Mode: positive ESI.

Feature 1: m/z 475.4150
149.0598;999 C9H9O2+
107.0495;965 C7H7O+
167.0705;259 C9H11O3+
163.1116;122 C11H15O+
57.0707;78 C4H9+
71.0862;40
121.0648;39
205.1225;35
419.3508;35
85.1018;32
-> Likely octadecyl 3-(3-tert-butyl-4-hydroxyphenyl)propanoate, CCCCCCCCCCCCCCCCCCOC(=O)CCc1ccc(O)c(C(C)(C)C)c1 or a close isomer (C31H54O3, [M+H]+). Likely class: Fatty Acyls. Estimated probability 0.71. Observed at 29.5 min.
Structure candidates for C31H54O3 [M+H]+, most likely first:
octadecyl 3-(3-tert-butyl-4-hydroxyphenyl)propanoate, CCCCCCCCCCCCCCCCCCOC(=O)CCc1ccc(O)c(C(C)(C)C)c1, p=71%
tetradecyl 3-(3,5-ditert-butyl-4-hydroxyphenyl)propanoate, CCCCCCCCCCCCCCOC(=O)CCc1cc(C(C)(C)C)c(O)c(C(C)(C)C)c1, p=4%
other, p=25%

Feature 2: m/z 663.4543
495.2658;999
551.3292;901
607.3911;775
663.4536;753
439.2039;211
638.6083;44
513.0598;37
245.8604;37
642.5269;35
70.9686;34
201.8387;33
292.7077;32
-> [M+H]+ of C42H63O4P, probably Tris(2,4-di-tert-butylphenyl)phosphate, CC(C)(C)c1ccc(OP(=O)(Oc2ccc(C(C)(C)C)cc2C(C)(C)C)Oc2ccc(C(C)(C)C)cc2C(C)(C)C)c(C(C)(C)C)c1. Observed at 29.7 min.

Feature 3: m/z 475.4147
107.0495;999 C7H7O+
149.0598;916 C9H9O2+
167.0702;256 C9H11O3+
163.1117;152 C11H15O+
71.0863;68 C5H11+
57.0707;66 C4H9+
121.0650;49 C8H9O+
85.1017;43 C6H13+
419.3512;30
-> Likely octadecyl 3-(3-tert-butyl-4-hydroxyphenyl)propanoate, CCCCCCCCCCCCCCCCCCOC(=O)CCc1ccc(O)c(C(C)(C)C)c1 or a close isomer (C31H54O3, [M+H]+). Likely class: Fatty Acyls. Estimated probability 0.71. Observed at 29.7 min.
Structure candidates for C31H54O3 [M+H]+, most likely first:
octadecyl 3-(3-tert-butyl-4-hydroxyphenyl)propanoate, CCCCCCCCCCCCCCCCCCOC(=O)CCc1ccc(O)c(C(C)(C)C)c1, p=71%
tetradecyl 3-(3,5-ditert-butyl-4-hydroxyphenyl)propanoate, CCCCCCCCCCCCCCOC(=O)CCc1cc(C(C)(C)C)c(O)c(C(C)(C)C)c1, p=4%
other, p=25%

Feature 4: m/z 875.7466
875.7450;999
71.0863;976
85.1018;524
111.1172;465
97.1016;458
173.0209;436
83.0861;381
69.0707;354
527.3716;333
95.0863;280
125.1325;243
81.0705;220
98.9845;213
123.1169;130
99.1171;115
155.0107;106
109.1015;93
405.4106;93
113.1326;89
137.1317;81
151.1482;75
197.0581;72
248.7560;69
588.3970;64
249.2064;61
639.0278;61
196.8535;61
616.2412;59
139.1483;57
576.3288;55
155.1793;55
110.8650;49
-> By mass alone: 139.1483 C10H19+, 123.1169 C9H15+, 113.1326 C8H17+, 111.1172 C8H15+, 109.1015 C8H13+, 99.1171 C7H15+, 97.1016 C7H13+, 95.0863 C7H11+, 85.1018 C6H13+, 83.0861 C6H11+, 81.0705 C6H9+, 71.0863 C5H11+, 69.0707 C5H9+. Observed at 29.5 min.

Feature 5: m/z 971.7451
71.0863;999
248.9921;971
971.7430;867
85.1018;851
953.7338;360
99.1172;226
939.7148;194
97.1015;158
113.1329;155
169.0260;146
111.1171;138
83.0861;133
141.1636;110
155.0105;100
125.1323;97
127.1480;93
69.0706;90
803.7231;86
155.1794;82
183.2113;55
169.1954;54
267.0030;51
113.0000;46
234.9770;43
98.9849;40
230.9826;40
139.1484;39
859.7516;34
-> By mass alone: 169.1954 C12H25+, 113.1329 C8H17+, 111.1171 C8H15+, 99.1172 C7H15+, 97.1015 C7H13+, 85.1018 C6H13+, 83.0861 C6H11+, 71.0863 C5H11+, 69.0706 C5H9+. Observed at 29.8 min.

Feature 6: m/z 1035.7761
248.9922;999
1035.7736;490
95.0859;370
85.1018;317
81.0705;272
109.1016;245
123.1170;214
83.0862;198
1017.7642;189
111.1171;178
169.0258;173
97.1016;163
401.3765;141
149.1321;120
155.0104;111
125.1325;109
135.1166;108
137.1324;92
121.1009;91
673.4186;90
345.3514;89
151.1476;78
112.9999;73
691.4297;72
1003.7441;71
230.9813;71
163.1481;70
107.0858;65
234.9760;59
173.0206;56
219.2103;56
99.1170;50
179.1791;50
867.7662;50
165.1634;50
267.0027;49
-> By mass alone: 125.1325 C9H17+, 123.1170 C9H15+, 111.1171 C8H15+, 109.1016 C8H13+, 107.0858 C8H11+, 99.1170 C7H15+, 97.1016 C7H13+, 95.0859 C7H11+, 85.1018 C6H13+, 83.0862 C6H11+, 81.0705 C6H9+. Observed at 29.6 min.

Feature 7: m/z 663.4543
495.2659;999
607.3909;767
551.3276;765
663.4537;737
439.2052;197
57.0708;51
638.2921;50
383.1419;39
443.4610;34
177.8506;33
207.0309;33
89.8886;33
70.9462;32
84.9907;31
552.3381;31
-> Best ion formula, uncertain: C42H64O4P+. This spectrum alone may not be enough to confirm it. Observed at 29.6 min.

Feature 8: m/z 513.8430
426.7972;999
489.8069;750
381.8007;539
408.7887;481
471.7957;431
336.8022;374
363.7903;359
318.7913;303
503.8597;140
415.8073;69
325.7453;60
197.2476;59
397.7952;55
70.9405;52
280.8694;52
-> Reads as inorganic or metal-containing ion. Estimated probability 0.80. Observed at 29.7 min.

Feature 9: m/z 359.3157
341.3049;999
57.0707;369 C4H9+
71.0863;352 C5H11+
267.2681;320
95.0860;310 C7H11+
85.1018;250 C6H13+
109.1015;201 C8H13+
81.0704;184 C6H9+
97.1015;171 C7H13+
83.0862;161 C6H11+
123.1168;149 C9H15+
67.0549;80 C5H7+
87.0917;80
137.1325;76 C10H17+
285.2782;68
197.0680;67
284.1536;63
123.1301;59
57.0684;51
-> Probably MG 18:0, C21H42O4, as [M+H]+. Estimated probability 0.73. Observed at 29.7 min.

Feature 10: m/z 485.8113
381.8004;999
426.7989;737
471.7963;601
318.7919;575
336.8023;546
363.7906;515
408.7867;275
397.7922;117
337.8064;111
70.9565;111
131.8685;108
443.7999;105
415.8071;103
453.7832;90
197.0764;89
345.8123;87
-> Reads as inorganic or metal-containing ion. Estimated probability 0.80. Observed at 29.7 min.

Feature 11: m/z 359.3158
341.3051;999
71.0863;370 C5H11+
267.2681;310
85.1017;290 C6H13+
57.0708;283 C4H9+
95.0861;277 C7H11+
109.1014;206 C8H13+
97.1017;193 C7H13+
81.0706;155 C6H9+
123.1169;119 C9H15+
83.0860;103 C6H11+
67.0549;64 C5H7+
285.2783;63
111.1170;61 C8H15+
69.0705;56 C5H9+
234.0030;55
110.8618;54
197.0613;54
137.1325;52 C10H17+
249.1078;51
329.7712;49
121.0134;45
73.9772;41
-> Probably MG 18:0, C21H42O4, as [M+H]+. Estimated probability 0.75. Observed at 29.5 min.

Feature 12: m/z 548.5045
149.0597;999 C9H9O2+
107.0495;757 C7H7O+
419.3517;546
167.0703;474 C9H11O3+
475.4148;210
163.1117;95 C11H15O+
57.0707;67 C4H9+
205.1223;59 C13H17O2+
71.0862;46 C5H11+
85.1018;35
-> Likely Irganox 1076, CCCCCCCCCCCCCCCCCCOC(=O)CCc1cc(C(C)(C)C)c(O)c(C(C)(C)C)c1 or a close isomer (C35H62O3, [M+NH4]+). Likely class: Fatty Acyls. Estimated probability 0.73. Observed at 29.8 min.
Structure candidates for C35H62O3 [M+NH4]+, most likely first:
Irganox 1076, CCCCCCCCCCCCCCCCCCOC(=O)CCc1cc(C(C)(C)C)c(O)c(C(C)(C)C)c1, p=73%
octadecyl 3-(2,3-ditert-butyl-4-hydroxyphenyl)propanoate, CCCCCCCCCCCCCCCCCCOC(=O)CCc1ccc(O)c(C(C)(C)C)c1C(C)(C)C, p=5%
other, p=22%

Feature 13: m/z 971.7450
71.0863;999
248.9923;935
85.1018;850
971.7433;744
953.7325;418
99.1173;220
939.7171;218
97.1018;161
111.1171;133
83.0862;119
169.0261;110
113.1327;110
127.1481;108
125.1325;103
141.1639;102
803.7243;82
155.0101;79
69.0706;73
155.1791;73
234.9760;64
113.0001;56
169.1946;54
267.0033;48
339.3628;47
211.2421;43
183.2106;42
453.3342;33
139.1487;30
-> By mass alone: 141.1639 C10H21+, 113.1327 C8H17+, 111.1171 C8H15+, 99.1173 C7H15+, 97.1018 C7H13+, 85.1018 C6H13+, 83.0862 C6H11+, 71.0863 C5H11+, 69.0706 C5H9+. Observed at 29.5 min.

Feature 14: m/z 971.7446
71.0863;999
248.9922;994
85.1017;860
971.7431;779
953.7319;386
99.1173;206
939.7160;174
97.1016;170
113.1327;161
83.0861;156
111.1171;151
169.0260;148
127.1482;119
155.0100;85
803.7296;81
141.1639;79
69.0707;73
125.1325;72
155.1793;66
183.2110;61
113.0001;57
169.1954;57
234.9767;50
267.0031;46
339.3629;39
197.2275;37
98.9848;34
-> By mass alone: 169.1954 C12H25+, 127.1482 C9H19+, 125.1325 C9H17+, 113.1327 C8H17+, 111.1171 C8H15+, 99.1173 C7H15+, 97.1016 C7H13+, 85.1017 C6H13+, 83.0861 C6H11+, 71.0863 C5H11+, 69.0707 C5H9+. Observed at 29.6 min.

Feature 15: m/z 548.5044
149.0597;999 C9H9O2+
107.0494;704 C7H7O+
419.3515;511
167.0703;505 C9H11O3+
475.4143;221
163.1117;107 C11H15O+
57.0707;70 C4H9+
205.1221;52
71.0862;41 C5H11+
85.1017;33
219.1741;30
-> Likely Irganox 1076, CCCCCCCCCCCCCCCCCCOC(=O)CCc1cc(C(C)(C)C)c(O)c(C(C)(C)C)c1 or a close isomer (C35H62O3, [M+NH4]+). Likely class: Fatty Acyls. Estimated probability 0.73. Observed at 29.6 min.
Structure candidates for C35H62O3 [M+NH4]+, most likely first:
Irganox 1076, CCCCCCCCCCCCCCCCCCOC(=O)CCc1cc(C(C)(C)C)c(O)c(C(C)(C)C)c1, p=73%
octadecyl 3-(2,3-ditert-butyl-4-hydroxyphenyl)propanoate, CCCCCCCCCCCCCCCCCCOC(=O)CCc1ccc(O)c(C(C)(C)C)c1C(C)(C)C, p=5%
other, p=22%

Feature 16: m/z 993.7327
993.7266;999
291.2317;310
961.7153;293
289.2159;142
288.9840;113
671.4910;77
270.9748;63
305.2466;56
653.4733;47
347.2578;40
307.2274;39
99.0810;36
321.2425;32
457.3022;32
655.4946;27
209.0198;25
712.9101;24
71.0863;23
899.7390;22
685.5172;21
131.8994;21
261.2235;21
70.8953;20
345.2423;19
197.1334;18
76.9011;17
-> By mass alone: 99.0810 C6H11O+, 71.0863 C5H11+. Observed at 29.6 min.

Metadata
Species: Natronolimnobius innermongolicus
MS platform: Q Exactive
Run details: material: archaeal cells, intact polar lipids; strain: JCM 12255
Study: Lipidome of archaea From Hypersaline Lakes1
Tags: hypersaline lakes, lipids, archaea, sulfur-respiring haloarchaea
